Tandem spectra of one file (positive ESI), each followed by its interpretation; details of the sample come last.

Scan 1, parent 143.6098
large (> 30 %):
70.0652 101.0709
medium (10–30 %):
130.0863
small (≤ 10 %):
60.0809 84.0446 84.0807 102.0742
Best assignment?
No confident match or formula. RT = 372 s

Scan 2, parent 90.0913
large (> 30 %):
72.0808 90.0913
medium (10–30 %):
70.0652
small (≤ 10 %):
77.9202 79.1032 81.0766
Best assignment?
[M+H]+ of C4H11NO, probably Dimethylethanolamine, CN(C)CCO. Class: Organonitrogen compounds. RT = 367 s.
Peak formulas, by exact mass: m/z 72.0808 C4H10N+ | m/z 90.0913 C4H12NO+ precursor
Ranked candidates for C4H11NO [M+H]+: Dimethylethanolamine, CN(C)CCO 80% | something else 20%

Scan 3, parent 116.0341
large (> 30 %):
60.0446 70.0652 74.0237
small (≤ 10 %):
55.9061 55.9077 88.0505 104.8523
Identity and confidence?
The ion is C4H6NO3+. Possibly formed in the source. RT = 366 s

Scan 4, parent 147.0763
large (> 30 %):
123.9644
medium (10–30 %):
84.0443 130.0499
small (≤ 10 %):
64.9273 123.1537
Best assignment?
The ion is C5H11N2O3+. Much of the strong signal is not assigned to this ion. RT = 373 s

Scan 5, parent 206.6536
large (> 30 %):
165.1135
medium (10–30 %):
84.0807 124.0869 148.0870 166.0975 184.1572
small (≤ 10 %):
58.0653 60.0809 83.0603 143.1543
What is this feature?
No confident match or formula. RT = 366 s

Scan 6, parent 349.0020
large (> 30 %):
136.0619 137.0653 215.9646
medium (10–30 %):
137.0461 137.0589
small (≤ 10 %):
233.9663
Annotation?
Small ions: 137.0461 C5H5N4O+, 136.0619 C5H6N5+. Possible markers: 136.0619 (protonated adenine). RT = 363 s

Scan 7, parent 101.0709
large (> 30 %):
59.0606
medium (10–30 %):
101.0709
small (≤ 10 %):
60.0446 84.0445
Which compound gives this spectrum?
Ion formula probably C4H9N2O+. This spectrum alone may not be enough to confirm it. RT = 371 s.
Peak formulas, by exact mass: m/z 59.0606 C2H7N2+ | m/z 60.0446 C2H6NO+ | m/z 84.0445 C4H6NO+ | m/z 101.0709 C4H9N2O+ precursor

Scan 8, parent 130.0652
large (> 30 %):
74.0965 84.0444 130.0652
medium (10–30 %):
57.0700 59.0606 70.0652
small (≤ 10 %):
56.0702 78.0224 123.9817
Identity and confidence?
Ion formula probably C9H8N+. RT = 362 s

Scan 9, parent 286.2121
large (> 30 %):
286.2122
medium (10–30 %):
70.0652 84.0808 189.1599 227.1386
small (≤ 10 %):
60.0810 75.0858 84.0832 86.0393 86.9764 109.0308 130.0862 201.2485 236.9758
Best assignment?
C14H28N3O3+; most likely C14H28N3O3 as [M]+. No structure assigned. RT = 372 s.
Peak formulas, by exact mass: m/z 60.0810 C3H10N+ | m/z 70.0652 C4H8N+ | m/z 84.0808 C5H10N+ | m/z 130.0862 C6H12NO2+ | m/z 189.1599 C9H21N2O2+ | m/z 227.1386 C11H19N2O3+ | m/z 286.2122 C14H28N3O3+ precursor
Ranked candidates for C14H28N3O3 [M]+: C[N+](C)(C)CCCCC(NC(=O)C1CCCN1)C(=O)O (in silico) 20% | something else 80%

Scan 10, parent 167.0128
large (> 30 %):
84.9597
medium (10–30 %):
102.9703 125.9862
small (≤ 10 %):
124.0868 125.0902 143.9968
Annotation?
Likely inorganic or metal-containing ion. RT = 360 s

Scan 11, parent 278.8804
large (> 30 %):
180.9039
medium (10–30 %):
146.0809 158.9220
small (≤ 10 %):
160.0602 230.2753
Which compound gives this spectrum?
Likely inorganic or metal-containing ion. RT = 369 s

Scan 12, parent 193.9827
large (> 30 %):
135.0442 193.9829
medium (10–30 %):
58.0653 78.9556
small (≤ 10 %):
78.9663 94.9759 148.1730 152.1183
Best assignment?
Not annotated. RT = 362 s

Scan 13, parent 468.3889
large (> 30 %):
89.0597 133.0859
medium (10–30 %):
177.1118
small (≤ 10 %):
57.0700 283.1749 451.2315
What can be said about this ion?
C24H54NO7+; most likely C24H50O7 as [M+NH4]+. No structure assigned. Class: Organooxygen compounds. RT = 366 s.
Peak formulas, by exact mass: m/z 57.0700 C4H9+ | m/z 283.1749 C12H27O7+
Ranked candidates for C24H50O7 [M+NH4]+: Hexaethylene glycol monododecyl ether, CCCCCCCCCCCCOCCOCCOCCOCCOCCOCCO 9% | CCCCCCCCCCC(C)OCCOCCOCCOCCOCCOCCO (in silico) 5% | CCCCCCCC(CCCC)OCCOCCOCCOCCOCCOCCO 4% | something else 82%

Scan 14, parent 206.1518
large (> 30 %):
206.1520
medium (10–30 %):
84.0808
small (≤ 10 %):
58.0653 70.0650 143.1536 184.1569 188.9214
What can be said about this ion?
Small ions: 84.0808 C5H10N+, 70.0650 C4H8N+, 58.0653 C3H8N+. Possible markers: 84.0808 (lysine or pipecolate immonium), 70.0650 (proline immonium). RT = 364 s

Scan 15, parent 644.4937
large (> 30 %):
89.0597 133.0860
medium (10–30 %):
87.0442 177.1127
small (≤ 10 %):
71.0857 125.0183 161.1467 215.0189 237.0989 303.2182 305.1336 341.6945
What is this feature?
C32H70NO11+; most likely C32H66O11 as [M+NH4]+. No structure assigned. Class: Organooxygen compounds. RT = 370 s.
Peak formulas, by exact mass: m/z 71.0857 C5H11+ | m/z 87.0442 C4H7O2+ | m/z 89.0597 C4H9O2+ | m/z 133.0860 C6H13O3+ | m/z 177.1127 C8H17O4+
Ranked candidates for C32H66O11 [M+NH4]+: CCCCCCCCCCCCOCCOCCOCCOCCOCCOCCOCCOCCOCCOCCO 20% | CC(C)CC(C)CC(CC(C)C)OCCOCCOCCOCCOCCOCCOCCOCCOCCOCCO 6% | CCCCCCCCCCC(C)OCCOCCOCCOCCOCCOCCOCCOCCOCCOCCO (in silico) 4% | something else 70%

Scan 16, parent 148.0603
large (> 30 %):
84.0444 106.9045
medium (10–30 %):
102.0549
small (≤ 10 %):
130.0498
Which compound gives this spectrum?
The ion is C5H10NO4+. Much of the strong signal is not assigned to this ion. RT = 369 s

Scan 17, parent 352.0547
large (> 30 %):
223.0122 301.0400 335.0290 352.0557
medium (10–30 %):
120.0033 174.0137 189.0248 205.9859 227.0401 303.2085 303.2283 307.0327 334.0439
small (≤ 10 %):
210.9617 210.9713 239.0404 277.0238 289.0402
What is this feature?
Neutral losses: NH3 to 335.0290, H2O to 334.0439, CH3NO to 307.0327, C5H7NO3 to 223.0122. RT = 355 s

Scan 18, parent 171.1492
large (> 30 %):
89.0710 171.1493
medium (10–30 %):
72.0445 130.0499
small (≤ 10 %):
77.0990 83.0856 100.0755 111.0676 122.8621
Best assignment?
[M+H]+ of C9H18N2O; a weak lead is 3-Cyclohexyl-1,1-dimethylurea, CN(C)C(=O)NC1CCCCC1 or something close to it. RT = 374 s.
Peak formulas, by exact mass: m/z 72.0445 C3H6NO+ | m/z 83.0856 C6H11+ | m/z 89.0710 C3H9N2O+ | m/z 100.0755 C5H10NO+ | m/z 171.1493 C9H19N2O+ precursor
Ranked candidates for C9H18N2O [M+H]+: 3-Cyclohexyl-1,1-dimethylurea, CN(C)C(=O)NC1CCCCC1 32% | something else 68%

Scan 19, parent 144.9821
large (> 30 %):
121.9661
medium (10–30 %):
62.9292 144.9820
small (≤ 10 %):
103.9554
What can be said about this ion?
Likely inorganic or metal-containing ion. RT = 368 s

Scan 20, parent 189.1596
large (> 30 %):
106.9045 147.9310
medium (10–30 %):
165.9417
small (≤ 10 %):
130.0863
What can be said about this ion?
Ion formula probably C9H21N2O2+. This ion alone may not settle the call. Much of the strong signal is not assigned to this ion. RT = 368 s

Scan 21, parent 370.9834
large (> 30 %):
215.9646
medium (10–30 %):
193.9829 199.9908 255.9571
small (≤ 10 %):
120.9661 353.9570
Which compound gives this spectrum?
Likely inorganic or metal-containing ion. RT = 363 s

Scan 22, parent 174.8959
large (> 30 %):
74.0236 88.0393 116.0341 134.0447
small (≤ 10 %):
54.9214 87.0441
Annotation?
Unknown. RT = 367 s

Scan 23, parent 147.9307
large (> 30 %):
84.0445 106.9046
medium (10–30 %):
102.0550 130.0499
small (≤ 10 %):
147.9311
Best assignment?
Unassigned. RT = 366 s

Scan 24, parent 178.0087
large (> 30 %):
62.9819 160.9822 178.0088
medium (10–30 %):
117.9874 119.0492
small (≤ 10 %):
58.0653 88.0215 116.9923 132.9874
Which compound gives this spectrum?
Likely inorganic or metal-containing ion. RT = 362 s

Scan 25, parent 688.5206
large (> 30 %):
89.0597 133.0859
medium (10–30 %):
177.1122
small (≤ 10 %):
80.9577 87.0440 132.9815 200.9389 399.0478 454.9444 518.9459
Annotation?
C34H74NO12+; most likely C34H70O12 as [M+NH4]+. No structure assigned. Class: Organooxygen compounds. RT = 361 s.
Peak formulas, by exact mass: m/z 87.0440 C4H7O2+ | m/z 89.0597 C4H9O2+ | m/z 133.0859 C6H13O3+ | m/z 177.1122 C8H17O4+
Ranked candidates for C34H70O12 [M+NH4]+: CCCCCCCCCCCCOCCOCCOCCOCCOCCOCCOCCOCCOCCOCCOCCO 19% | CCCCCCCCCCC(C)OCCOCCOCCOCCOCCOCCOCCOCCOCCOCCOCCO (in silico) 4% | something else 77%

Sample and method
Species: Komagataella phaffii
Acquired on: Q Exactive HF
Carbon isotope: 12C (unlabelled)
Method: HILIC BEH Amide, positive mode, ddMS2, Q Exactive HF
Data set: Komagataella phaffii metabolites BEH Amide 10mM HCOONH4 15min
Repository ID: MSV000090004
